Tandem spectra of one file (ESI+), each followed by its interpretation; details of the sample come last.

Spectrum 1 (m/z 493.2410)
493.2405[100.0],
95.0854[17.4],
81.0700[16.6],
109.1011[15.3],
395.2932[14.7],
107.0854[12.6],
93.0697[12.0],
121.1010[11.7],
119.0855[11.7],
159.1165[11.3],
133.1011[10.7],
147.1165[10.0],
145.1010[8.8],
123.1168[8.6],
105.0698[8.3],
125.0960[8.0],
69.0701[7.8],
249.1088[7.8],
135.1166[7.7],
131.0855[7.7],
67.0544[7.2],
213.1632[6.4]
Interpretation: Ion C24H38NaO9+, likely [M+Na]+ of C24H38O9; structure open. tR 307 s.
Peaks:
67.0544: C5H7+
69.0701: C5H9+
81.0700: C6H9+
93.0697: C7H9+
95.0854: C7H11+
105.0698: C8H9+
107.0854: C8H11+
109.1011: C8H13+
119.0855: C9H11+
123.1168: C9H15+
125.0960: C8H13O+
131.0855: C10H11+
135.1166: C10H15+
145.1010: C11H13+
147.1165: C11H15+
159.1165: C12H15+
213.1632: C16H21+
249.1088: C12H18NaO4+
493.2405: precursor

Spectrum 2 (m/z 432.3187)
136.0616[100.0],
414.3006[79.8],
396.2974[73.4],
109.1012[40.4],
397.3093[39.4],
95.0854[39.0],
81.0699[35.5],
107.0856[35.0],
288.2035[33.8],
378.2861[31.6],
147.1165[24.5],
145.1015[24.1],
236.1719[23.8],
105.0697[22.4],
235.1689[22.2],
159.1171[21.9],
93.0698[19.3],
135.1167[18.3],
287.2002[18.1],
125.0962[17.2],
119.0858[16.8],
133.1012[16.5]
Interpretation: Ion formula C27H43O4+; adduct and structure open. The selected precursor is its M+1 isotope peak. tR 319 s.

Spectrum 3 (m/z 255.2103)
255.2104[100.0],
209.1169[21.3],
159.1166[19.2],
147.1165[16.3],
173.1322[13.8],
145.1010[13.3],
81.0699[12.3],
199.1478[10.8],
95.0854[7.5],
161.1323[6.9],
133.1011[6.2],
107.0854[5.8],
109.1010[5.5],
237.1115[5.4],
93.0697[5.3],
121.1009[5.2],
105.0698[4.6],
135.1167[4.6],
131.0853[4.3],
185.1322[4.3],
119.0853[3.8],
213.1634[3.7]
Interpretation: Ion formula C19H27+; adduct and structure open. tR 314 s.
Structure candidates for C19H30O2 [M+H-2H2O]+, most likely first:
CC12C=CCC1C1C(O)CC3CC(O)CCC3(C)C1CC2, p=5%
CC12CCC3C(CCC4CC(O)CCC43C)C1=CCC2O, p=5%
other, p=90%
Peaks:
81.0699: C6H9+
93.0697: C7H9+
95.0854: C7H11+
105.0698: C8H9+
107.0854: C8H11+
109.1010: C8H13+
119.0853: C9H11+
131.0853: C10H11+
135.1167: C10H15+
145.1010: C11H13+
147.1165: C11H15+
159.1166: C12H15+ (loss of C7H12)
161.1323: C12H17+ (loss of C7H10)
173.1322: C13H17+ (loss of C6H10)
185.1322: C14H17+ (loss of C5H10)
199.1478: C15H19+ (loss of C4H8)
213.1634: C16H21+ (loss of C3H6)
255.2104: precursor

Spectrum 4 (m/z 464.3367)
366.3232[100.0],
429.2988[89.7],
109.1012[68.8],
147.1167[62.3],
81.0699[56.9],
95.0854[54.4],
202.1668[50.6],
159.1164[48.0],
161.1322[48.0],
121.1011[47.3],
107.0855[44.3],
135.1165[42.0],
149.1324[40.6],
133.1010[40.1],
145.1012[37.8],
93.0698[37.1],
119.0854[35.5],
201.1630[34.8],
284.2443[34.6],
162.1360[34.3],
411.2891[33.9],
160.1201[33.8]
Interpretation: Tentative composition C27H46NO5+. tR 318 s.
Peaks:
81.0699: C6H9+
93.0698: C7H9+
95.0854: C7H11+
107.0855: C8H11+
109.1012: C8H13+
119.0854: C9H11+
135.1165: C10H15+
145.1012: C11H13+
147.1167: C11H15+
149.1324: C11H17+
159.1164: C12H15+
161.1322: C12H17+
201.1630: C15H21+
411.2891: C27H39O3+ (loss of 2 H2O + NH3)
429.2988: C27H41O4+ (loss of H2O + NH3)

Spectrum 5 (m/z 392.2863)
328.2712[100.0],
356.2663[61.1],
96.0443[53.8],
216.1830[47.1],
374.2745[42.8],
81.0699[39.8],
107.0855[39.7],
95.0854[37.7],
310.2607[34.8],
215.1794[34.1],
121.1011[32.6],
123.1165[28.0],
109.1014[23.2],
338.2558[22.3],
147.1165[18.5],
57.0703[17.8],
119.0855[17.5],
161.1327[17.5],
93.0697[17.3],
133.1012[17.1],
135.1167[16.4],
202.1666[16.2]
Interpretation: Precursor loses 2 H2O to 356.2663, 3 H2O to 338.2558, CH2O2 + H2O to 328.2712. Small ions: 161.1327 C12H17+, 147.1165 C11H15+, 135.1167 C10H15+, 123.1165 C9H15+, 119.0855 C9H11+, 109.1014 C8H13+, 107.0855 C8H11+, 96.0443 C5H6NO+, 95.0854 C7H11+, 93.0697 C7H9+, 81.0699 C6H9+, 57.0703 C4H9+. Formula: undetermined. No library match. tR 310 s.

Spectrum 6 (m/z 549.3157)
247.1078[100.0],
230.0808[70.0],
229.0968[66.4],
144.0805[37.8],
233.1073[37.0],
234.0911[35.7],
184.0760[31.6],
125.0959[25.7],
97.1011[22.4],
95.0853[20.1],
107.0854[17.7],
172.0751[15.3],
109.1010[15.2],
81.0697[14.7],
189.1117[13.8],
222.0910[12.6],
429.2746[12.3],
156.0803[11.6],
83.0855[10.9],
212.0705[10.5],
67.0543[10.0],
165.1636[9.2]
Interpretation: Small ions: 172.0751 C11H10NO+, 165.1636 C12H21+, 156.0803 C11H10N+, 144.0805 C10H10N+, 125.0959 C8H13O+, 109.1010 C8H13+, 107.0854 C8H11+, 97.1011 C7H13+, 95.0853 C7H11+, 83.0855 C6H11+, 81.0697 C6H9+, 67.0543 C5H7+. Candidate ion formulas, none certain: C29H45N2O8+, score 0.22. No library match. tR 323 s.

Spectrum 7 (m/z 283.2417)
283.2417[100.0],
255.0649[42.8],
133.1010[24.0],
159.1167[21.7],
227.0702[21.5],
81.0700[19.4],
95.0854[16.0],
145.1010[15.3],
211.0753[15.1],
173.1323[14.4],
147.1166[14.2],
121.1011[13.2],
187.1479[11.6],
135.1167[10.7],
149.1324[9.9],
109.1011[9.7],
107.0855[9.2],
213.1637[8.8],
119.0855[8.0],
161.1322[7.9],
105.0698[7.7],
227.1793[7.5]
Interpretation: Ion formula C21H31+; adduct and structure open. tR 316 s.
Structure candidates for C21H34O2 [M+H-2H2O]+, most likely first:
C=CC1CCC2C3C(O)CC4CC(O)CCC4(C)C3CCC12C, p=15%
C=CC1CCC2C3CCC4CC(O)CCC4(C)C3CC(O)C12C, p=9%
other, p=76%
Peaks:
81.0700: C6H9+
95.0854: C7H11+
105.0698: C8H9+
107.0855: C8H11+
109.1011: C8H13+
119.0855: C9H11+
135.1167: C10H15+
145.1010: C11H13+
147.1166: C11H15+
149.1324: C11H17+
159.1167: C12H15+
161.1322: C12H17+
173.1323: C13H17+
187.1479: C14H19+ (loss of C7H12)
213.1637: C16H21+ (loss of C5H10)
227.1793: C17H23+ (loss of C4H8)
283.2417: precursor

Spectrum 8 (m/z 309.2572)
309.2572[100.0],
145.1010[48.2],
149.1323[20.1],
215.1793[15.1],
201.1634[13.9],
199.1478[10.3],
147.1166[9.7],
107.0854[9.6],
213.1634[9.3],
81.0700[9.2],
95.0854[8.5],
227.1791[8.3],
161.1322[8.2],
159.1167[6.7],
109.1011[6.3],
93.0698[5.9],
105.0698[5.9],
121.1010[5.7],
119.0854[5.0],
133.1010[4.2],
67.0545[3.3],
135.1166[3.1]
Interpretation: Tentative composition C23H33+. This spectrum alone may not be enough to confirm it. tR 326 s.
Peaks:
67.0545: C5H7+
81.0700: C6H9+
93.0698: C7H9+
95.0854: C7H11+
105.0698: C8H9+
107.0854: C8H11+
109.1011: C8H13+
119.0854: C9H11+
135.1166: C10H15+
145.1010: C11H13+
147.1166: C11H15+
149.1323: C11H17+
159.1167: C12H15+
161.1322: C12H17+
199.1478: C15H19+
201.1634: C15H21+
213.1634: C16H21+ (loss of C7H12)
215.1793: C16H23+ (loss of C7H10)
227.1791: C17H23+ (loss of C6H10)
309.2572: precursor

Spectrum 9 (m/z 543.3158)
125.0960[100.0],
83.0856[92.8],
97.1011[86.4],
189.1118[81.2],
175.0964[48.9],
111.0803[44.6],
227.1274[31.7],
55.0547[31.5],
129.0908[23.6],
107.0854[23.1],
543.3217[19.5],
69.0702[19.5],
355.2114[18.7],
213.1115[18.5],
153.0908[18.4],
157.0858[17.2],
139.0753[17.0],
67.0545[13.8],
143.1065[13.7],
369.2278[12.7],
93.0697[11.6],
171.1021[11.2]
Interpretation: Tentative composition C28H47O10+. A better scan would help confirm this. tR 319 s.
Peaks:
55.0547: C4H7+
67.0545: C5H7+
69.0702: C5H9+
83.0856: C6H11+
93.0697: C7H9+
97.1011: C7H13+
107.0854: C8H11+
111.0803: C7H11O+
125.0960: C8H13O+
129.0908: C7H13O2+
139.0753: C8H11O2+
143.1065: C8H15O2+
153.0908: C9H13O2+
157.0858: C8H13O3+
171.1021: C9H15O3+
175.0964: C8H15O4+
189.1118: C9H17O4+
213.1115: C11H17O4+
227.1274: C12H19O4+
355.2114: C19H31O6+
369.2278: C20H33O6+
543.3217: precursor

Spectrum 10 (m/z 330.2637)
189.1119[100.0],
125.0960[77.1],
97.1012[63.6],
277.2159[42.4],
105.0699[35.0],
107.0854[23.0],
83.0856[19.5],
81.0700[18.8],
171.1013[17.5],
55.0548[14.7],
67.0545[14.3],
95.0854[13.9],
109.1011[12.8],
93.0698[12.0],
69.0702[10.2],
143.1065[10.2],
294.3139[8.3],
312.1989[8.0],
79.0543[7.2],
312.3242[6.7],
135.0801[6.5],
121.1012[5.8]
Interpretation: Ion C18H36NO4+, likely [M+NH4]+ of C18H32O4; structure open. Likely class: Fatty Acyls. tR 324 s.
Structure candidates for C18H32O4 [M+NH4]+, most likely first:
9-[(Z)-non-2-enoxy]-9-oxononanoic acid, CCCCCCC=CCOC(=O)CCCCCCCC(=O)O, p=49%
other, p=51%
Peaks:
55.0548: C4H7+
67.0545: C5H7+
69.0702: C5H9+
79.0543: C6H7+
81.0700: C6H9+
83.0856: C6H11+
93.0698: C7H9+
95.0854: C7H11+
97.1012: C7H13+
105.0699: C8H9+
107.0854: C8H11+
109.1011: C8H13+
125.0960: C8H13O+
135.0801: C9H11O+
143.1065: C8H15O2+
171.1013: C9H15O3+
189.1119: C9H17O4+
277.2159: C18H29O2+ (loss of 2 H2O + NH3)

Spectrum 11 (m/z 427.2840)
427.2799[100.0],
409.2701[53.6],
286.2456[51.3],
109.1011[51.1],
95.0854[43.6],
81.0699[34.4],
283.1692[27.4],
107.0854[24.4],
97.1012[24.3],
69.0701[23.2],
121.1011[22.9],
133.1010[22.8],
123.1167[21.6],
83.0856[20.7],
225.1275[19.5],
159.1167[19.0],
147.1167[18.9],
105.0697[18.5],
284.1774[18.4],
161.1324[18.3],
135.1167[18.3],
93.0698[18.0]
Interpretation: Small ions: 161.1324 C12H17+, 159.1167 C12H15+, 147.1167 C11H15+, 135.1167 C10H15+, 123.1167 C9H15+, 109.1011 C8H13+, 107.0854 C8H11+, 105.0697 C8H9+, 97.1012 C7H13+, 95.0854 C7H11+, 93.0698 C7H9+, 83.0856 C6H11+, 81.0699 C6H9+, 69.0701 C5H9+. Formula: undetermined. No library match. tR 330 s.

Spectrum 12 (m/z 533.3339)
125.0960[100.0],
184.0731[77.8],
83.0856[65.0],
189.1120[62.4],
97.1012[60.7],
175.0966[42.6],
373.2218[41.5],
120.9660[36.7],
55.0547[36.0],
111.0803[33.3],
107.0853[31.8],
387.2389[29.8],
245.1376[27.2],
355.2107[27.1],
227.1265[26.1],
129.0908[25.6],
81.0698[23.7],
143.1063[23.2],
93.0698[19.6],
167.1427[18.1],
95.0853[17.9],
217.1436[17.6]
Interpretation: Small ions: 167.1427 C11H19O+, 143.1063 C8H15O2+, 129.0908 C7H13O2+, 125.0960 C8H13O+, 111.0803 C7H11O+, 107.0853 C8H11+, 97.1012 C7H13+, 95.0853 C7H11+, 93.0698 C7H9+, 83.0856 C6H11+, 81.0698 C6H9+, 55.0547 C4H7+. Candidate ion formulas, none certain: C26H50N2O7P+, score 0.39. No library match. tR 312 s.

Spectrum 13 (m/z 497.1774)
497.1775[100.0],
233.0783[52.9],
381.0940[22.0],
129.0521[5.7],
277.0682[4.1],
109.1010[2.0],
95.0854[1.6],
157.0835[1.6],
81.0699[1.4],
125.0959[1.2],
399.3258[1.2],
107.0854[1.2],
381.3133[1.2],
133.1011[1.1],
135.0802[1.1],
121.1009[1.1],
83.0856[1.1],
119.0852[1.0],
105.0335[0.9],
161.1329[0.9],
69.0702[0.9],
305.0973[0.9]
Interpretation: Tentative composition C25H30NaO9+. A better scan would help confirm this. tR 327 s.
Peaks:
129.0521: C4H10NaO3+
233.0783: C11H14NaO4+
277.0682: C12H14NaO6+
381.0940: C19H18NaO7+
497.1775: precursor

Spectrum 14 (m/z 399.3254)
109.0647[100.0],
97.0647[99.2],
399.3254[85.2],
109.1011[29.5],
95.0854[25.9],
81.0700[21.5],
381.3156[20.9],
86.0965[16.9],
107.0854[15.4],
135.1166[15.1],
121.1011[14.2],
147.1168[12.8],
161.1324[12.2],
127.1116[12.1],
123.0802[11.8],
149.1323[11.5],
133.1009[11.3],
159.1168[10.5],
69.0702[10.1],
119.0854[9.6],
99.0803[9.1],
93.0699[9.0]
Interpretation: Precursor loses H2O to 381.3156. Small ions: 161.1324 C12H17+, 159.1168 C12H15+, 149.1323 C11H17+, 147.1168 C11H15+, 135.1166 C10H15+, 127.1116 C8H15O+, 123.0802 C8H11O+, 119.0854 C9H11+, 109.1011 C8H13+, 109.0647 C7H9O+, 107.0854 C8H11+, 99.0803 C6H11O+, 97.0647 C6H9O+, 95.0854 C7H11+, 93.0699 C7H9+, 86.0965 C5H12N+, 81.0700 C6H9+, 69.0702 C5H9+. Formula: undetermined. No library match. tR 319 s.

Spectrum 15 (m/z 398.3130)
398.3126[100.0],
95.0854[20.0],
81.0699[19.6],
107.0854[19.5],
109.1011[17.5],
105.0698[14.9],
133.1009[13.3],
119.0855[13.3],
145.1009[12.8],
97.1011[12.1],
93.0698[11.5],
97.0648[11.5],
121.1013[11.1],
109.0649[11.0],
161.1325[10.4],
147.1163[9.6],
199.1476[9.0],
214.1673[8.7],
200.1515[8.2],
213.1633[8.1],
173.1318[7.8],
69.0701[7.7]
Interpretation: Ion formula C27H41O2+; adduct and structure open. Likely class: Steroids and steroid derivatives. The selected precursor is its M+1 isotope peak. tR 320 s.

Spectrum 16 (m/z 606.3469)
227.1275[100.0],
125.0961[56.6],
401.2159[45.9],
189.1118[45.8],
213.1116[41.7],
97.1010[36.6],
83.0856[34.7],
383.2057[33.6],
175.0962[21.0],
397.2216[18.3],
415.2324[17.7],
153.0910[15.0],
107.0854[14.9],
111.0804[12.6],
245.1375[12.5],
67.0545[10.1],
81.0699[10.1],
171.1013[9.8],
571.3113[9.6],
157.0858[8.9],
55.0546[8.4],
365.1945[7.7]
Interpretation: Tentative composition C29H52NO12+. tR 327 s.
Peaks:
55.0546: C4H7+
67.0545: C5H7+
81.0699: C6H9+
83.0856: C6H11+
97.1010: C7H13+
107.0854: C8H11+
111.0804: C7H11O+
125.0961: C8H13O+
153.0910: C9H13O2+
157.0858: C8H13O3+
171.1013: C9H15O3+
175.0962: C8H15O4+
189.1118: C9H17O4+
213.1116: C11H17O4+
227.1275: C12H19O4+
245.1375: C12H21O5+
383.2057: C20H31O7+
397.2216: C21H33O7+
401.2159: C20H33O8+
415.2324: C21H35O8+
571.3113: C29H47O11+ (loss of H2O + NH3)

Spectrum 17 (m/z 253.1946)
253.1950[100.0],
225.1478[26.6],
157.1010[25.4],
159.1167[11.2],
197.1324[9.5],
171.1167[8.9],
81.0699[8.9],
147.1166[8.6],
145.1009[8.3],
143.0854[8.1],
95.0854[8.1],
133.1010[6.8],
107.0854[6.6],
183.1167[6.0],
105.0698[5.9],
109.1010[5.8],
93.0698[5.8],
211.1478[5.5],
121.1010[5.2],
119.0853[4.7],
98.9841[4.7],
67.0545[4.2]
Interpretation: Tentative composition C19H25+. tR 320 s.
Peaks:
67.0545: C5H7+
81.0699: C6H9+
93.0698: C7H9+
95.0854: C7H11+
105.0698: C8H9+
107.0854: C8H11+
109.1010: C8H13+
119.0853: C9H11+
143.0854: C11H11+
145.1009: C11H13+
147.1166: C11H15+
157.1010: C12H13+ (loss of C7H12)
159.1167: C12H15+ (loss of C7H10)
171.1167: C13H15+ (loss of C6H10)
183.1167: C14H15+ (loss of C5H10)
197.1324: C15H17+ (loss of C4H8)
211.1478: C16H19+ (loss of C3H6)
253.1950: precursor

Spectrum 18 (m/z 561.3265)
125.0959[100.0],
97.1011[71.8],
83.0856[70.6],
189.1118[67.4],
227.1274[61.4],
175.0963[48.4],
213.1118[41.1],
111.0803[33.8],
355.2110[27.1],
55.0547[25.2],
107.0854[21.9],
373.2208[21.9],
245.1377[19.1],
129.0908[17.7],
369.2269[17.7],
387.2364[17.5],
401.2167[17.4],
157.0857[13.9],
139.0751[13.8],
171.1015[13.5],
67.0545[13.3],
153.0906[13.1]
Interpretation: Tentative composition C28H49O11+. tR 318 s.
Peaks:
55.0547: C4H7+
67.0545: C5H7+
83.0856: C6H11+
97.1011: C7H13+
107.0854: C8H11+
111.0803: C7H11O+
125.0959: C8H13O+
129.0908: C7H13O2+
139.0751: C8H11O2+
153.0906: C9H13O2+
157.0857: C8H13O3+
171.1015: C9H15O3+
175.0963: C8H15O4+
189.1118: C9H17O4+
213.1118: C11H17O4+
227.1274: C12H19O4+
245.1377: C12H21O5+
355.2110: C19H31O6+
369.2269: C20H33O6+
373.2208: C19H33O7+
387.2364: C20H35O7+
401.2167: C20H33O8+

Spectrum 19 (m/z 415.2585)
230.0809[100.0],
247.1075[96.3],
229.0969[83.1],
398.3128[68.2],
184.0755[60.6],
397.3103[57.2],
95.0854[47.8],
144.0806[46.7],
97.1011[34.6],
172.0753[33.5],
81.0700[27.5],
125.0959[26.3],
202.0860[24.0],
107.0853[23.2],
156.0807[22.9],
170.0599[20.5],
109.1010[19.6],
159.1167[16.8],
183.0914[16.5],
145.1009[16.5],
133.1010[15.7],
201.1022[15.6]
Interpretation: Small ions: 159.1167 C12H15+, 156.0807 C11H10N+, 145.1009 C11H13+, 144.0806 C10H10N+, 125.0959 C8H13O+, 109.1010 C8H13+, 107.0853 C8H11+, 97.1011 C7H13+, 95.0854 C7H11+, 81.0700 C6H9+. Candidate ion formulas, none certain: C24H35N2O4+, score 0.41. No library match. tR 307 s.

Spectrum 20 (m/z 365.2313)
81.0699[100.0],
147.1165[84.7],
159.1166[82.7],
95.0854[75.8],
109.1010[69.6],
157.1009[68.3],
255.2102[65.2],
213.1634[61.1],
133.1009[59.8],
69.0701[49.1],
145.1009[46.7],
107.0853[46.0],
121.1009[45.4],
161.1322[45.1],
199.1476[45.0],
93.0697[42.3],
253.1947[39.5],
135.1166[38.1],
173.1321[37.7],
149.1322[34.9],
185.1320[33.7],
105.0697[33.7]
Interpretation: Tentative composition C21H33O5+. tR 313 s.
Peaks:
69.0701: C5H9+
81.0699: C6H9+
93.0697: C7H9+
95.0854: C7H11+
105.0697: C8H9+
107.0853: C8H11+
109.1010: C8H13+
135.1166: C10H15+
145.1009: C11H13+
147.1165: C11H15+
149.1322: C11H17+
157.1009: C12H13+
159.1166: C12H15+
161.1322: C12H17+
173.1321: C13H17+
185.1320: C14H17+
199.1476: C15H19+
213.1634: C16H21+
253.1947: C19H25+
255.2102: C19H27+

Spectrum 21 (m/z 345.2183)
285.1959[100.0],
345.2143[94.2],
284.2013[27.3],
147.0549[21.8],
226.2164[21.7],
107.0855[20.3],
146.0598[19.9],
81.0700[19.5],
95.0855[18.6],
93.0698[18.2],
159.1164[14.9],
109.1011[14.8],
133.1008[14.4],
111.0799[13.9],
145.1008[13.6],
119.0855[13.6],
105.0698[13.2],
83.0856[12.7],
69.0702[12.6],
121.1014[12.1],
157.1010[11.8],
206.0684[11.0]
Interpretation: Small ions: 159.1164 C12H15+, 157.1010 C12H13+, 147.0549 C8H7N2O+, 145.1008 C11H13+, 119.0855 C9H11+, 111.0799 C7H11O+, 109.1011 C8H13+, 107.0855 C8H11+, 105.0698 C8H9+, 95.0855 C7H11+, 93.0698 C7H9+, 83.0856 C6H11+, 81.0700 C6H9+, 69.0702 C5H9+. Formula: undetermined. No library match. tR 309 s.

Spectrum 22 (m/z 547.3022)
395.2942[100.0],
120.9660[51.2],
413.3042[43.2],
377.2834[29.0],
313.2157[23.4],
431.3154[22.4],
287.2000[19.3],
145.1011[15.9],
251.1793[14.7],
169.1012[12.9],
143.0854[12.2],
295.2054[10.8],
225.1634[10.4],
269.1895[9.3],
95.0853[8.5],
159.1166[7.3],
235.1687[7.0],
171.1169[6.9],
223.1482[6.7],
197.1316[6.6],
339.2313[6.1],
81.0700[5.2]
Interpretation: Tentative composition C26H47N2O8S+. This spectrum alone may not be enough to confirm it. tR 331 s.
Peaks:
81.0700: C6H9+
95.0853: C7H11+
143.0854: C11H11+
145.1011: C11H13+
159.1166: C12H15+
169.1012: C13H13+
171.1169: C13H15+
197.1316: C15H17+
225.1634: C17H21+
235.1687: C15H23O2+
269.1895: C19H25O+
287.2000: C19H27O2+
377.2834: C19H41N2O3S+
395.2942: C19H43N2O4S+

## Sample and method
Source given for the study: environmental samples
Acquired on: Q Exactive
Method: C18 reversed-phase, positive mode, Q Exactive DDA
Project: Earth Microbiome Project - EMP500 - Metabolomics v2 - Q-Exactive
